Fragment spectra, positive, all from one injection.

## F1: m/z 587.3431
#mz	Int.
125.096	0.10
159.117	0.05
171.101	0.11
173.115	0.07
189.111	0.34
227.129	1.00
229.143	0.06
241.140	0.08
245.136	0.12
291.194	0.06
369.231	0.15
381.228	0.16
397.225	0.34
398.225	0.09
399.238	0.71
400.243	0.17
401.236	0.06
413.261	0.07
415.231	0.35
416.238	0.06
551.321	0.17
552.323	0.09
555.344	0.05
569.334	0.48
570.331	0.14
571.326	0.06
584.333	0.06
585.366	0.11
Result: Tentative composition C30H51O11+. RT = 5.8 min.
Peak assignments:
125.096 C8H13O+
159.117 C12H15+
171.101 C9H15O3+
189.111 C9H17O4+
227.129 C12H19O4+
229.143 C12H21O4+
291.194 C18H27O3+
381.228 C21H33O6+
399.238 C21H35O7+
401.236 C17H37O10+
415.231 C21H35O8+
551.321 C30H47O9+
569.334 C30H49O10+

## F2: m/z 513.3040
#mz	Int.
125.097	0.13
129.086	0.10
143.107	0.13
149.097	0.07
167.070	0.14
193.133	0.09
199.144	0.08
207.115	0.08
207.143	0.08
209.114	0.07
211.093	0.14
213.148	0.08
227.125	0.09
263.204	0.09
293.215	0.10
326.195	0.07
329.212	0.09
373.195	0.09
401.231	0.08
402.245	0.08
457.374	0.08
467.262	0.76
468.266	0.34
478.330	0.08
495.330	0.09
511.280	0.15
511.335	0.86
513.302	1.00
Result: Precursor loses C2H6O to 467.262. By mass alone: 143.107 C8H15O2+, 125.097 C8H13O+. RT = 5.8 min

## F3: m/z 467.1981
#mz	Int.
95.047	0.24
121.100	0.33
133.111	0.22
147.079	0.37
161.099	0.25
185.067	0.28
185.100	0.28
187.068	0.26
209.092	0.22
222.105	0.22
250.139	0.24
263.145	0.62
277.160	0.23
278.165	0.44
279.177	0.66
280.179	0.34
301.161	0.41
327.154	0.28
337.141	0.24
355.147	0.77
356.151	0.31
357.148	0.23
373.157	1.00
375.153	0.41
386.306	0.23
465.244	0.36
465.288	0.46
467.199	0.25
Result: [M+H]+ of C25H32ClFO5; best candidate, uncertain: Clobetasol propionate, CCC(=O)OC1(C(=O)CCl)C(C)CC2C3CCC4=CC(=O)C=CC4(C)C3(F)C(O)CC21C. Estimated probability 0.69. RT = 5.8 min.
Peak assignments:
121.100 C9H13+
147.079 C10H11O+
187.068 C10H13ClF+
263.145 C16H20FO2+
277.160 C17H22FO2+
279.177 C17H24FO2+
301.161 C19H22FO2+
327.154 C18H25ClFO2+
357.148 C18H26ClO5+
467.199 C25H33ClFO5+ (precursor)
Ranked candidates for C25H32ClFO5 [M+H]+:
0.69 Clobetasol propionate, CCC(=O)OC1(C(=O)CCl)C(C)CC2C3CCC4=CC(=O)C=CC4(C)C3(F)C(O)CC21C
0.09 CCC(=O)OC1(C(=O)CCl)C(C)CC2C3CC(F)C4=CC(=O)CCC4(C)C34OC4CC21C
0.07 CCC(=O)OC1(C(=O)CCl)C(C)CC2C3CC(F)C4=CC(=O)C=CC4(C)C3C(O)CC21C
0.04 CCC(=O)OC1(C(=O)CCl)C(C)CC2C3CCC4=C(F)C(=O)C=CC4(C)C3C(O)CC21C
0.03 CCC(=O)OC1(C(=O)CCl)C(C)CC2C3C(F)CC4=CC(=O)C=CC4(C)C3C(O)CC21C
0.08 not listed

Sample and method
Study organism: Homo sapiens
MS platform: maXis
Preparation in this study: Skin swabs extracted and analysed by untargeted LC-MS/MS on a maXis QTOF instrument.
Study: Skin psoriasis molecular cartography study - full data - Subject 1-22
